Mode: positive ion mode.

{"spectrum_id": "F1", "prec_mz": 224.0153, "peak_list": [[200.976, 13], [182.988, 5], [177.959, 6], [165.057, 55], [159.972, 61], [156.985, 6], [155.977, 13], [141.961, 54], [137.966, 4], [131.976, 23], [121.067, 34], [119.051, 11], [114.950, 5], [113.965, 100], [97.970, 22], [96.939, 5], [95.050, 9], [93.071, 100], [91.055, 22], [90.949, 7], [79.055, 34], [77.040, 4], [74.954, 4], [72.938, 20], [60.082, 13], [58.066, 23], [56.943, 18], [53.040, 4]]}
Unassigned. Eluted at 7.6 min.

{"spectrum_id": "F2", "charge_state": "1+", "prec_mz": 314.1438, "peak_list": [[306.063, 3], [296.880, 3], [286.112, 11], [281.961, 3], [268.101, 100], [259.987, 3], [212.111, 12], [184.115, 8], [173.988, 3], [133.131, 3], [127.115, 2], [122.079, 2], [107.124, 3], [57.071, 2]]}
Neutral losses: C2H4 to 286.112, C2H6O to 268.101. Ranked ion formulas (unconfirmed): C15H24NO4S+, score 0.09. Eluted at 7.6 min.

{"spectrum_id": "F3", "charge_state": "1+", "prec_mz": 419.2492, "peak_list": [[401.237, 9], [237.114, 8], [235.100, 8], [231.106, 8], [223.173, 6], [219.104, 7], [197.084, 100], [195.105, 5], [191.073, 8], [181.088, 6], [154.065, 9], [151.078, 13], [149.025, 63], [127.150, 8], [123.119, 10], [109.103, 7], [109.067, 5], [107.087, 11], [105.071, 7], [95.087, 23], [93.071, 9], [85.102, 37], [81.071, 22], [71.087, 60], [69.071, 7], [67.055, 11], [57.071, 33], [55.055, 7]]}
Small ions: 85.102 C6H13+, 81.071 C6H9+, 71.087 C5H11+, 69.071 C5H9+, 67.055 C5H7+, 57.071 C4H9+, 55.055 C4H7+. Eluted at 7.6 min.

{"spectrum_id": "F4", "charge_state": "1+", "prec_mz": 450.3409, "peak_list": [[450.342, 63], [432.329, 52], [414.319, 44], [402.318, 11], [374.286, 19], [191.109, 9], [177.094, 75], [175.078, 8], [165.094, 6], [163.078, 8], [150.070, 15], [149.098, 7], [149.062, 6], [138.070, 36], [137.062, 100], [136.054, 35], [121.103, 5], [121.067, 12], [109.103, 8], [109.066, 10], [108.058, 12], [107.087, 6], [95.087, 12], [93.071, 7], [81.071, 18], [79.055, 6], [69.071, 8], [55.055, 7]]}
Neutral losses: H2O to 432.329, 2 H2O to 414.319. Small ions: 81.071 C6H9+, 79.055 C6H7+, 69.071 C5H9+, 55.055 C4H7+. Eluted at 7.6 min.

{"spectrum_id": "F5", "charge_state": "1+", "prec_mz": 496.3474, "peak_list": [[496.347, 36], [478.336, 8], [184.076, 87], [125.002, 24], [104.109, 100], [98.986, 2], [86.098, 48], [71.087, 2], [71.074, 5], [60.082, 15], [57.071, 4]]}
Small ions: 86.098 C5H12N+, 60.082 C3H10N+. Eluted at 7.7 min.

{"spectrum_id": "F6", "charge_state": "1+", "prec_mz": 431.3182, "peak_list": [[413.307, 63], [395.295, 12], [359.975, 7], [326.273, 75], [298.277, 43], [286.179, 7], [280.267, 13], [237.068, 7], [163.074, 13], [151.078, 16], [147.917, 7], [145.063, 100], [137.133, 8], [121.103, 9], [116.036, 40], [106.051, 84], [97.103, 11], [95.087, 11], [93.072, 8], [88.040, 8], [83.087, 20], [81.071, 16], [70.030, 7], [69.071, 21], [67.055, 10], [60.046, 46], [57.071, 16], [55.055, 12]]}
Best ion formula, uncertain: C27H43O4+. The call may need more than this one scan. Much of the strong signal is not assigned to this ion. Eluted at 7.7 min.

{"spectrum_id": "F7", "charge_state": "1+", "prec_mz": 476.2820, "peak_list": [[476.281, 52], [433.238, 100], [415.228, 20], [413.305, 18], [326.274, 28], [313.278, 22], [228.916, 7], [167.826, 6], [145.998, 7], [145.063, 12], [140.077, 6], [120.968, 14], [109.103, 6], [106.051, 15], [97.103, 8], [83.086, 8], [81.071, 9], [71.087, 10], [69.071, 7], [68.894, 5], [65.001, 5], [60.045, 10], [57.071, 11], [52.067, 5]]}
Small ions: 83.086 C6H11+, 81.071 C6H9+, 71.087 C5H11+, 60.045 C2H6NO+, 57.071 C4H9+. Eluted at 7.7 min.

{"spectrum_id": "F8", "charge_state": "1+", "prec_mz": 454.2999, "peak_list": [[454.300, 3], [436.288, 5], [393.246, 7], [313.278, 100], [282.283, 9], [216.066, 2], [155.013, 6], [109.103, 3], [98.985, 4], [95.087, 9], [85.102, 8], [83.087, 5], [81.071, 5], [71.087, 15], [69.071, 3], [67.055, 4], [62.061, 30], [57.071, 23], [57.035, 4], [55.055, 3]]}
Ranked ion formulas (unconfirmed): C25H44NO4S+, score 0.69. If right, neutral C25H43NO4S, [M+H]+. Assuming C25H44NO4S+: peaks explained: 436.288 C25H42NO3S+, 393.246 C23H37O3S+, 83.087 C6H11+, 71.087 C5H11+, 67.055 C5H7+, 62.061 C2H8NO+, 57.071 C4H9+, 57.035 C3H5O+. Eluted at 7.7 min.

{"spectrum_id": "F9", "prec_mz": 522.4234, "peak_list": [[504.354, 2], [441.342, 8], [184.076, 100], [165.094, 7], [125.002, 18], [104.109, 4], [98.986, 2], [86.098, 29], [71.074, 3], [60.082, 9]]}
Small ions: 86.098 C5H12N+, 60.082 C3H10N+. Eluted at 7.7 min.

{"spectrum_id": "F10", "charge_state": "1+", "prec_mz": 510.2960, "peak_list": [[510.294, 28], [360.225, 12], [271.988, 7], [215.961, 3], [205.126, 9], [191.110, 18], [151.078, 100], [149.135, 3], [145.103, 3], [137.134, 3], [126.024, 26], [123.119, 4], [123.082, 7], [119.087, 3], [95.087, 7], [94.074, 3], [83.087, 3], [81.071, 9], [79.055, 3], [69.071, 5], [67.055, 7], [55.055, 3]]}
Small ions: 95.087 C7H11+, 81.071 C6H9+, 69.071 C5H9+, 67.055 C5H7+. Eluted at 7.7 min.

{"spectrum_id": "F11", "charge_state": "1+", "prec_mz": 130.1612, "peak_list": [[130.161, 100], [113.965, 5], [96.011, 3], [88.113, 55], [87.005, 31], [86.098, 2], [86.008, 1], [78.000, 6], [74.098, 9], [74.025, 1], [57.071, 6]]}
Neutral losses: C3H6 to 88.113, C4H8 to 74.098. Small ions: 74.098 C4H12N+, 57.071 C4H9+. Eluted at 7.7 min.

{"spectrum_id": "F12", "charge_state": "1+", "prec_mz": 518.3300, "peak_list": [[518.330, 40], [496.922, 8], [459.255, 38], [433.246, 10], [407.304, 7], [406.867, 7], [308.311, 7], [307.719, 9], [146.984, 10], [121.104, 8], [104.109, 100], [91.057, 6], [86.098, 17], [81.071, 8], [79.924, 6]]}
Best ion formula, uncertain: C24H49NNaO9+. Another ion of the same compound would help confirm this. Eluted at 7.7 min.

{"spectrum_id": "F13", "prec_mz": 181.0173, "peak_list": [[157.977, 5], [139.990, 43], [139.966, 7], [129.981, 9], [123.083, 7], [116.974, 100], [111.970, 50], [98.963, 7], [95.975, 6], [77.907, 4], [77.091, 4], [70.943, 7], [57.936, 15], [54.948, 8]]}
Reads as inorganic or metal-containing ion. Eluted at 7.7 min.

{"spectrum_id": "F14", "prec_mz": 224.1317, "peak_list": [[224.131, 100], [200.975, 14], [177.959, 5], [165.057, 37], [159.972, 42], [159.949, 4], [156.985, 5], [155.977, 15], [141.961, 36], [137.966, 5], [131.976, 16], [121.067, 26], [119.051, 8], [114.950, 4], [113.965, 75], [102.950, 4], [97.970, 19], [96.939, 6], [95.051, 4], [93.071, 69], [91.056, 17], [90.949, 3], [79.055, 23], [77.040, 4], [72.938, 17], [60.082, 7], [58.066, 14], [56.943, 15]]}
Neutral losses: C3H9N to 165.057. Small ions: 60.082 C3H10N+, 58.066 C3H8N+. Eluted at 7.8 min.

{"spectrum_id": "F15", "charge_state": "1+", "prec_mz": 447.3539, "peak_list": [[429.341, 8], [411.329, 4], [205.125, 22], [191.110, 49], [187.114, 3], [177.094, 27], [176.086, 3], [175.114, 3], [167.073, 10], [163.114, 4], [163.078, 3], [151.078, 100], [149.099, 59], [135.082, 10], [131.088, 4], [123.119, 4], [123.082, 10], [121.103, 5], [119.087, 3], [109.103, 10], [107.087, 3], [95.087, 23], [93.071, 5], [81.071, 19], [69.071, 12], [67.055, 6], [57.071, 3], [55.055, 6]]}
Small ions: 81.071 C6H9+, 69.071 C5H9+, 67.055 C5H7+, 55.055 C4H7+. Eluted at 7.8 min.

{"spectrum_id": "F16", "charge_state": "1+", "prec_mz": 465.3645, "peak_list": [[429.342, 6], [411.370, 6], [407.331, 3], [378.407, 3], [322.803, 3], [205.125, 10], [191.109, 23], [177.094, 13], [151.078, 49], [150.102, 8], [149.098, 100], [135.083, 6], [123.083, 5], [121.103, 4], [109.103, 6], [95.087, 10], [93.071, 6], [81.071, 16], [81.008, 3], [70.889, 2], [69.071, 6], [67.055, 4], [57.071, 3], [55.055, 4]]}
Small ions: 81.071 C6H9+, 69.071 C5H9+. Eluted at 7.8 min.

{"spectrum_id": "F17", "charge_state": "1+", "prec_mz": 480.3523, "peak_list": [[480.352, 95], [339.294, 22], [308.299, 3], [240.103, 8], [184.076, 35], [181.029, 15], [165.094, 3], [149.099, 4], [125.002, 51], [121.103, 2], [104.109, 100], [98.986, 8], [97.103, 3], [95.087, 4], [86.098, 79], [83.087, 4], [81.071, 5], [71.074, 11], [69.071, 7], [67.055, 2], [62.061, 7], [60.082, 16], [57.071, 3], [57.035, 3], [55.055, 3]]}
Small ions: 69.071 C5H9+, 62.061 C2H8NO+, 60.082 C3H10N+. Eluted at 7.8 min.

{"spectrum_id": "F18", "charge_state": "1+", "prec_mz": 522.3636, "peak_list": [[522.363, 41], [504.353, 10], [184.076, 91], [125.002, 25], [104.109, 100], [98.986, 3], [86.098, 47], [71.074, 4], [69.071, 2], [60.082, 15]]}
Small ions: 86.098 C5H12N+, 60.082 C3H10N+. Eluted at 7.8 min.

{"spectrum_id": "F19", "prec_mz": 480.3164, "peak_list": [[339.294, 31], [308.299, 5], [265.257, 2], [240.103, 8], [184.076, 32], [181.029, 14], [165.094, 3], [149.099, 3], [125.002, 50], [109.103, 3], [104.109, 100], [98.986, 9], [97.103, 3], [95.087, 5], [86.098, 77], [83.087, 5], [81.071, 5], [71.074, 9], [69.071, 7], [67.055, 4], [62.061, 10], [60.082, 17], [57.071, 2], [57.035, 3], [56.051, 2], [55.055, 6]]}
Small ions: 86.098 C5H12N+, 81.071 C6H9+, 69.071 C5H9+, 62.061 C2H8NO+, 60.082 C3H10N+, 55.055 C4H7+. Eluted at 7.8 min.

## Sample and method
Organism: Mus musculus
Mass spectrometer: Q Exactive
Study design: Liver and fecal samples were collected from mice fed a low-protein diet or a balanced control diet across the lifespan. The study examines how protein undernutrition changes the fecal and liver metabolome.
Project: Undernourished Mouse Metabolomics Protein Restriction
